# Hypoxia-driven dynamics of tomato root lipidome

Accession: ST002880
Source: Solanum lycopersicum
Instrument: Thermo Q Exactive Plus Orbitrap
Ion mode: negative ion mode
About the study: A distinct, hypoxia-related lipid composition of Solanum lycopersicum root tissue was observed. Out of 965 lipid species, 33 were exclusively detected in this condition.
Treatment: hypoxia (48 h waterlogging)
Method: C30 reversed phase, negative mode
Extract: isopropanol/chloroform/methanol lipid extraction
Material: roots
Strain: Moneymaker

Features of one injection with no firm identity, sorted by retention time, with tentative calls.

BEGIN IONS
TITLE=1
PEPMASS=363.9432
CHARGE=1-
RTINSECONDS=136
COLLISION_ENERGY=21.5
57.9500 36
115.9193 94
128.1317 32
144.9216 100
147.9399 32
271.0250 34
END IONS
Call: Likely inorganic or metal-containing ion.

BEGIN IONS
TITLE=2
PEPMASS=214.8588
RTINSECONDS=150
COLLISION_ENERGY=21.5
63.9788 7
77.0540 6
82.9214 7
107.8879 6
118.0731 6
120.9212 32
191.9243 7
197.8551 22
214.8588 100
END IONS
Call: Likely inorganic or metal-containing ion. The spectrum may be mixed.

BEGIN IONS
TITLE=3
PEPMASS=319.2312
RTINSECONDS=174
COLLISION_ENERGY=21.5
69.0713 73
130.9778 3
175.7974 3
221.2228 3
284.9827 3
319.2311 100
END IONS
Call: Candidate ion formulas, none certain: C17H35O3S-, score 0.71. If right, neutral C17H36O3S, [M-H]-.

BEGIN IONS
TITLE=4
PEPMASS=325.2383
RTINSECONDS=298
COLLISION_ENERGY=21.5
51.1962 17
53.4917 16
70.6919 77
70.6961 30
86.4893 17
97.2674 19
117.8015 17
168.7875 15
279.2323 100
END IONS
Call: Composition C19H33O4-; not identified further. A better scan would help confirm this. Much of the strong signal is not assigned to this ion.

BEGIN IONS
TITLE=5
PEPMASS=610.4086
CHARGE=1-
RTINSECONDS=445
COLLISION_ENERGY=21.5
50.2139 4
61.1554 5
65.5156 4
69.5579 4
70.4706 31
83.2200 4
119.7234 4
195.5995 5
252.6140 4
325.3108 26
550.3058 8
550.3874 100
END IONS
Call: Composition C30H61NO9P-; not identified further.
Peaks:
  325.3108 C21H41O2-
  550.3874 C28H57NO7P- (C2H4O2 lost)

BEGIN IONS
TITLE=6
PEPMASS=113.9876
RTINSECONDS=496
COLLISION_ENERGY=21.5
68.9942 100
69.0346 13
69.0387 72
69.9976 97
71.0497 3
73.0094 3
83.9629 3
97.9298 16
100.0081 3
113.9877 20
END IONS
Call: Neutral losses: CO2 to 69.9976. The spectrum may be mixed.

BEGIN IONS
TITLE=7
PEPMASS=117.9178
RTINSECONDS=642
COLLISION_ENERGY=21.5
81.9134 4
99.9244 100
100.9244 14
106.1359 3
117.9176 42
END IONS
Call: Likely inorganic or metal-containing ion. The spectrum may be mixed.

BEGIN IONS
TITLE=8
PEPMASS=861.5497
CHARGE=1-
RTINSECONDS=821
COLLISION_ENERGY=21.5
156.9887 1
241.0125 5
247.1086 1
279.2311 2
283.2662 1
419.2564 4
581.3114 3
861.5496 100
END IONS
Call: Composition C45H82O13P-; not identified further.

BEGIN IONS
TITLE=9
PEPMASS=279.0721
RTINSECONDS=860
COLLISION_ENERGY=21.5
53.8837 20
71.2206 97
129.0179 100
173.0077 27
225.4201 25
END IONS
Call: Best ion formula, uncertain: C10H15O9-. A better scan would help confirm this.

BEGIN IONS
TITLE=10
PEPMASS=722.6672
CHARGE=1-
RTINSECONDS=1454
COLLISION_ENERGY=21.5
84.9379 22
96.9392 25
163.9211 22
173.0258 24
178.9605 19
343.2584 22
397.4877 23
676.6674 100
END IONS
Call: Best ion formula, uncertain: C45H88NO5-.

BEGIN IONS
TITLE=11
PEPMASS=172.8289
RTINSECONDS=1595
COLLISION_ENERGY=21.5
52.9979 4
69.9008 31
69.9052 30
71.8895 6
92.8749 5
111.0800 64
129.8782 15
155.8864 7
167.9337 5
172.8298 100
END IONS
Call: Likely inorganic or metal-containing ion. The spectrum may be mixed.

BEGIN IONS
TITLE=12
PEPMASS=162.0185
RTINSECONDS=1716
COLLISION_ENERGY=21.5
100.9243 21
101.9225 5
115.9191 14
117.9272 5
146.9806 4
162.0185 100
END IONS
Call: Likely inorganic or metal-containing ion. The spectrum may be mixed.

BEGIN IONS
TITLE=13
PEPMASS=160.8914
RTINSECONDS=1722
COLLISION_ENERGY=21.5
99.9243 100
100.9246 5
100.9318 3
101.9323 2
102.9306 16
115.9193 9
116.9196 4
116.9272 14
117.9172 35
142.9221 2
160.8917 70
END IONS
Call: Likely inorganic or metal-containing ion. The spectrum may be mixed.

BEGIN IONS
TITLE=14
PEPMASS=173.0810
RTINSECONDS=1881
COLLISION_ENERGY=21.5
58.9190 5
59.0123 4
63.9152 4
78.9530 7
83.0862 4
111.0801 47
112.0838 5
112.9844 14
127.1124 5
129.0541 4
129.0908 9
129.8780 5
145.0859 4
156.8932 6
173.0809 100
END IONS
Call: Neutral losses: CO2 to 129.0908.

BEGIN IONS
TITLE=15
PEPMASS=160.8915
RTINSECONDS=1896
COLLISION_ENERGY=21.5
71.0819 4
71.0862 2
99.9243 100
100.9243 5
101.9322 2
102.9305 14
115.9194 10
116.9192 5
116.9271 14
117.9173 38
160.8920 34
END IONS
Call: Likely inorganic or metal-containing ion. The spectrum may be mixed.

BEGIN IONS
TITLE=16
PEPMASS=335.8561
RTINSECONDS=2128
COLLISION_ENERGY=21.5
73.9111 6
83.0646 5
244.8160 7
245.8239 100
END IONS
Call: Likely inorganic or metal-containing ion.

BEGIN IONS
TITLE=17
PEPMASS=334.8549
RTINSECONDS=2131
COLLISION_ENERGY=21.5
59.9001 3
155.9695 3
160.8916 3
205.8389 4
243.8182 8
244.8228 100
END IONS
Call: Likely inorganic or metal-containing ion.

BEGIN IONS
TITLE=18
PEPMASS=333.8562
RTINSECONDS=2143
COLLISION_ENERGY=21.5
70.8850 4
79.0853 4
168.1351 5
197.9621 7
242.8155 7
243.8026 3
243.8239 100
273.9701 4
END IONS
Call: Likely inorganic or metal-containing ion. A better scan would help confirm this.

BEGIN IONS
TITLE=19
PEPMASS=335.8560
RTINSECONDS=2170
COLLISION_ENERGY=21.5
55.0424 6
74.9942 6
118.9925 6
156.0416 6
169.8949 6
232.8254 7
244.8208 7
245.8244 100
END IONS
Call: Likely inorganic or metal-containing ion.
